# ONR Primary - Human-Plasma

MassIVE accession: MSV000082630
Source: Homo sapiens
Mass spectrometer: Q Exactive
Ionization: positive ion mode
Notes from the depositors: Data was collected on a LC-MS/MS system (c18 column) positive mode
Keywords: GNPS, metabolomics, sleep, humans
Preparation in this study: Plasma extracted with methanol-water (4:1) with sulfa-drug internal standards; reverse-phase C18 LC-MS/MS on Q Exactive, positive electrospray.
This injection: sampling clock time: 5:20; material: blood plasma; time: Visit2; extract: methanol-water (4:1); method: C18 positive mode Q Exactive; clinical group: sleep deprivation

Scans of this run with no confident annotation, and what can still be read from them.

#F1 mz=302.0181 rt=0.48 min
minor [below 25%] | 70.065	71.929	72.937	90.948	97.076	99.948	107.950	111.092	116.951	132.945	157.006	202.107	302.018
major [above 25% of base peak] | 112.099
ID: Low-mass fragments fit 97.076 C5H9N2+, 70.065 C4H8N+. Formula candidates: C11H13ClN3OS2+ (score 0.13, explains 37%). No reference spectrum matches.

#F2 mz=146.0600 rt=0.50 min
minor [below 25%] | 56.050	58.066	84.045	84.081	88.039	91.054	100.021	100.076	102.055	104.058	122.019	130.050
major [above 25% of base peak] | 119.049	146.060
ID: Precursor loses HCN to 119.049. Peaks explained: 119.049 C8H7O+, 91.054 C7H7+. Ion formula probably C9H8NO+. May be an in-source fragment.

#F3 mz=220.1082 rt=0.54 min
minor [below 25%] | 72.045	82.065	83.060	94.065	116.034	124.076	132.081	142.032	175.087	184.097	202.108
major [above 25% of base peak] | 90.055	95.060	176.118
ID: Precursor loses CO2 to 176.118, CH3NO to 175.087. Fragment formulas: 176.118 C10H14N3+, 95.060 C5H7N2+, 94.065 C6H8N+, 90.055 C3H8NO2+. Likely formula C11H13N3O2 ([M+H]+, ion C11H14N3O2+).

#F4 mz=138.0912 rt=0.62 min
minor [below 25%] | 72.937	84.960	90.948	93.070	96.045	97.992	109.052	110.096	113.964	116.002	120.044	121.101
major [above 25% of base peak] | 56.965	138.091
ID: Ion formula probably C8H12NO+. May be an in-source fragment.

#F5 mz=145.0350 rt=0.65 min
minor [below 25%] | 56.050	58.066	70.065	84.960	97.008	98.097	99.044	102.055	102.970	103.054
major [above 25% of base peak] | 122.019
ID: Formula: undetermined. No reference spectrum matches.

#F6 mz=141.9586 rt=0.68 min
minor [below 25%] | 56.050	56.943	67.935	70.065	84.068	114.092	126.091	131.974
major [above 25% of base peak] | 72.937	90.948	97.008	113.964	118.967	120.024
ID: Reads as inorganic or metal-containing ion.

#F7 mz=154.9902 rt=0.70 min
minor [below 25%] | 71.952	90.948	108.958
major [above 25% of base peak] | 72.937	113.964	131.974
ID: Reads as inorganic or metal-containing ion.

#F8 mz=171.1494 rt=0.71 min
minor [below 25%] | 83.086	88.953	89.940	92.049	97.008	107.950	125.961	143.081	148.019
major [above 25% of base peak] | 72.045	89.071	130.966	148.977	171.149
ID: Peaks explained: 92.049 C6H6N+, 89.071 C3H9N2O+, 83.086 C6H11+, 72.045 C3H6NO+. [M+H]+ of C9H18N2O; best candidate, uncertain: 3-Cyclohexyl-1,1-dimethylurea, CN(C)C(=O)NC1CCCCC1.
Chance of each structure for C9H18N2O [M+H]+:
  3-Cyclohexyl-1,1-dimethylurea, CN(C)C(=O)NC1CCCCC1, p=59%
  other, p=41%

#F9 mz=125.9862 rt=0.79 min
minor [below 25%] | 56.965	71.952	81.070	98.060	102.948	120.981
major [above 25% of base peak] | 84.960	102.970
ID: Probably not a sample metabolite as such: calcium adduct ion, CaC3H4NO2+.

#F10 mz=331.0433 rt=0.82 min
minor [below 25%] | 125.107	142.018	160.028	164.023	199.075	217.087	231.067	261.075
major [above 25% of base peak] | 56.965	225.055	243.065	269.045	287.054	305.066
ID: Precursor loses CO2 to 287.054. Low-mass fragments fit 125.107 C7H13N2+. Formula: undetermined. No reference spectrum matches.

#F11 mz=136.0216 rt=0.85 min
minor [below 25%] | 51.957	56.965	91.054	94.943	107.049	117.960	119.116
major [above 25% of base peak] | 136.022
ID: Reads as inorganic or metal-containing ion.

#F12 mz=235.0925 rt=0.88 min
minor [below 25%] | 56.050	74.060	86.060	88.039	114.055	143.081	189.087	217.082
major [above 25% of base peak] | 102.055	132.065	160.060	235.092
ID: Precursor loses H2O to 217.082, CH2O2 to 189.087, C2H5NO2 to 160.060. Main product ions: 160.060 C6H10NO4+, 102.055 C4H8NO2+. Likely Ethylenediaminetriacetic acid, O=C(O)CNCCN(CC(=O)O)CC(=O)O (C8H14N2O6, [M+H]+). Class: Carboxylic acids and derivatives.
Chance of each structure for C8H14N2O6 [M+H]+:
  Ethylenediaminetriacetic acid, O=C(O)CNCCN(CC(=O)O)CC(=O)O, p=71%
  other, p=29%

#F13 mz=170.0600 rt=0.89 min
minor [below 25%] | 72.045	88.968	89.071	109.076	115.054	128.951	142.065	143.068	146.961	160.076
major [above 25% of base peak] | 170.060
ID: Precursor loses CO to 142.065. Fragment formulas: 142.065 C10H8N+, 115.054 C9H7+. [M+H-H2O]+ of C11H9NO2; best candidate, uncertain: Indoleacrylic acid, O=C(O)C=Cc1c[nH]c2ccccc12.
Chance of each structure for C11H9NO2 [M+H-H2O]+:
  Indoleacrylic acid, O=C(O)C=Cc1c[nH]c2ccccc12, p=60%
  3-amino-2-naphthoic acid, Nc1cc2ccccc2cc1C(=O)O, p=8%
  other, p=32%

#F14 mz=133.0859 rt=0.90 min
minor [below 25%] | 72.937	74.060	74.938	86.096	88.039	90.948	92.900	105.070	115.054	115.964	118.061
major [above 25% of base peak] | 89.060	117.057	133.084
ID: Low-mass fragments fit 89.060 C4H9O2+, 88.039 C3H6NO2+, 74.060 C3H8NO+. Formula: undetermined. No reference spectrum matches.

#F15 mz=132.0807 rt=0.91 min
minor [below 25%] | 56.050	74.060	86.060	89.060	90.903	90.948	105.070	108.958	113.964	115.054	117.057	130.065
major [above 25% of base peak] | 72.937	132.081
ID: Precursor loses NH3 to 115.054. Peaks explained: 115.054 C9H7+, 105.070 C8H9+, 56.050 C3H6N+. Composition C9H10N+; not identified further.

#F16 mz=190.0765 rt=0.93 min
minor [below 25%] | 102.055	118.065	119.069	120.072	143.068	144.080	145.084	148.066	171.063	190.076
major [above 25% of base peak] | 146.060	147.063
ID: Reads as siloxane background ion.

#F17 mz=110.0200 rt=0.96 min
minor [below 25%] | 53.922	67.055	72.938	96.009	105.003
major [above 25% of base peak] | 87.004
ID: Probably not a sample metabolite as such: magnesium adduct ion, MgC2H4N3O+. A better scan would help confirm this.

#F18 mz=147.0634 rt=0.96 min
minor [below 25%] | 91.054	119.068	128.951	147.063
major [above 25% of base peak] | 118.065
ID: Formula: undetermined. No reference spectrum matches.

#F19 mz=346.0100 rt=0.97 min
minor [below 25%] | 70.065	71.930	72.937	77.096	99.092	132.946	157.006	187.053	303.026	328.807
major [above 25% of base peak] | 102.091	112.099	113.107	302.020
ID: Probably not a sample metabolite as such: iron adduct ion, FeC10H14N2O8+.

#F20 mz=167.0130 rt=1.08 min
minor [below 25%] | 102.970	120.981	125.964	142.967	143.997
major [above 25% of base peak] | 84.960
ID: Reads as inorganic or metal-containing ion.

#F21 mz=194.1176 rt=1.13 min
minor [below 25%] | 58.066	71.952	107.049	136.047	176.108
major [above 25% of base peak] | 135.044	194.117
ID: Precursor loses C3H9N to 135.044. Main product ions: 176.108 C11H14NO+, 135.044 C8H7O2+, 107.049 C7H7O+, 58.066 C3H8N+. Tentatively (4-carboxyphenyl)methyl-trimethylazanium, C[N+](C)(C)Cc1ccc(C(=O)O)cc1 or a related isomer (C11H16NO2, [M]+).
Chance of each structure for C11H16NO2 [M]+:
  (4-carboxyphenyl)methyl-trimethylazanium, C[N+](C)(C)Cc1ccc(C(=O)O)cc1, p=40%
  (3-carboxyphenyl)methyl-trimethylazanium, C[N+](C)(C)Cc1cccc(C(=O)O)c1, p=6%
  other, p=54%

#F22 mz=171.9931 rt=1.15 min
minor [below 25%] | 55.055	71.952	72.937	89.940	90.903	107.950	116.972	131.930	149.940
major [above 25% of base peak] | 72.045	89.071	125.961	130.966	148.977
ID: Reads as inorganic or metal-containing ion.

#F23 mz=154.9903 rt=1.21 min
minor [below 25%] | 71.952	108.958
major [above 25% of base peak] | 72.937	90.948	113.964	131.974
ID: Reads as inorganic or metal-containing ion.

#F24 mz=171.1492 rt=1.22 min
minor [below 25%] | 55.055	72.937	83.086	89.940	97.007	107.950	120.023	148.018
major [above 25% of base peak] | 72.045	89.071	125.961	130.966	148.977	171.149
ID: Assigned ions: 89.071 C3H9N2O+, 83.086 C6H11+, 72.045 C3H6NO+. Ion formula probably C9H19N2O+. Much of the strong signal is not assigned to this ion.

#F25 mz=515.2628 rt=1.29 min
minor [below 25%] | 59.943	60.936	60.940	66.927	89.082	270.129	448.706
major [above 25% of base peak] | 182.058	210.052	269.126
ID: Peaks explained: 269.126 C14H18N2NaO2+, 210.052 C11H9NNaO2+, 182.058 C10H9NNaO+. Ion formula probably C28H36N4NaO4+.

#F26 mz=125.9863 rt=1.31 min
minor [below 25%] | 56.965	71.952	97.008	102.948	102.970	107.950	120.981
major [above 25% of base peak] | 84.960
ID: Probably not a sample metabolite as such: calcium adduct ion, CaC3H4NO2+.

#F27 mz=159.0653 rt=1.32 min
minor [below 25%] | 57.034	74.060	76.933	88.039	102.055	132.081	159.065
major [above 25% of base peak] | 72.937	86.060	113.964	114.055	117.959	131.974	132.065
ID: Ion formula probably C7H11O4+. The call may need more than this one scan. Much of the strong signal is not assigned to this ion.

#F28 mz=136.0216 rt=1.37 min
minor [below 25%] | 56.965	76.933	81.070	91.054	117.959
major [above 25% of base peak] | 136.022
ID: Ion formula probably C7H6NS+. A better scan would help confirm this.

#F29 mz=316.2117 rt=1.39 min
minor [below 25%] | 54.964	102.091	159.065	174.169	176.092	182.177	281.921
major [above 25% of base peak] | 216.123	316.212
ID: [M+H]+ of C16H29NO5; best candidate, uncertain: COC(=O)CCC(=O)OCCN1C(C)(C)CC(O)CC1(C)C.
Chance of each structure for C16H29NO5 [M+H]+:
  COC(=O)CCC(=O)OCCN1C(C)(C)CC(O)CC1(C)C, p=63%
  C=C(CC(=O)OC)OOCCN1C(C)(C)CC(O)CC1(C)C, p=6%
  COC(=O)CCC(=O)OCCN1C(C)(C)CCC(O)C1(C)C, p=3%
  other, p=28%
